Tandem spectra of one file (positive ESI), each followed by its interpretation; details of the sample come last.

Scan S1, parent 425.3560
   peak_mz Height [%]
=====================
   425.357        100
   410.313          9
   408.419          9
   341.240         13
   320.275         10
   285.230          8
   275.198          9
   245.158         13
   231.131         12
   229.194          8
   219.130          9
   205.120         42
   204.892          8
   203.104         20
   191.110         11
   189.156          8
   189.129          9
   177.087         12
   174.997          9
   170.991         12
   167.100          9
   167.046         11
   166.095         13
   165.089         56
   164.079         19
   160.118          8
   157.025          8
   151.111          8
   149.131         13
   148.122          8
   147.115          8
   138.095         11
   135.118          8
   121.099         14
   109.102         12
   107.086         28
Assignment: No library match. Formula: undetermined. Low-mass fragments fit 135.118 C10H15+, 109.102 C8H13+. Elutes at 830 s.

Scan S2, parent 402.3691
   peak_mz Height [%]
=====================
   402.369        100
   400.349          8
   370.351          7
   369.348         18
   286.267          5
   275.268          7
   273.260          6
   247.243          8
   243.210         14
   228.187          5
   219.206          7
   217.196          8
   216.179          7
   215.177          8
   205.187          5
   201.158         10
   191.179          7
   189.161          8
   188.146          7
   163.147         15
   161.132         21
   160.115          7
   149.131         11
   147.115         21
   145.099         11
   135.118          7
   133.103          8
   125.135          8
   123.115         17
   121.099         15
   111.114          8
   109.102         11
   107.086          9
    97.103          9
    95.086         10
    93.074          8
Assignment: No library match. Formula candidates: C22H48N3O3+ (score 0.20, explains 84%); C27H48NO+ (score 0.15, explains 62%). Low-mass fragments fit 135.118 C10H15+, 109.102 C8H13+, 97.103 C7H13+, 95.086 C7H11+. Elutes at 881 s.

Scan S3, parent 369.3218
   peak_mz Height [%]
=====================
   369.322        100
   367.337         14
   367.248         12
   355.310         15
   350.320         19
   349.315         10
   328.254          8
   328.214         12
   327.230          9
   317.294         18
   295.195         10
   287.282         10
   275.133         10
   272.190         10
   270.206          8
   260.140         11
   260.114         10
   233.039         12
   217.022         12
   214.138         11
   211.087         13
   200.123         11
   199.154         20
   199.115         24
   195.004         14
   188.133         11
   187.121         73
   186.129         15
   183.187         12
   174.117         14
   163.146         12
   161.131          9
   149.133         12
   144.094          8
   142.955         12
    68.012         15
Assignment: Best ion formula, uncertain: C25H41N2+. This scan alone may not settle the call. Much of the strong signal is not assigned to this ion. Elutes at 882 s.

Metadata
Species: Homo sapiens
Instrument: maXis
Study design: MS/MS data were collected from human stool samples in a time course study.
Material: stool
Method: maXis instrument, MS/MS
Data set: Human Stool Study from Human Stool
Keywords: Human, Time Course, Stool
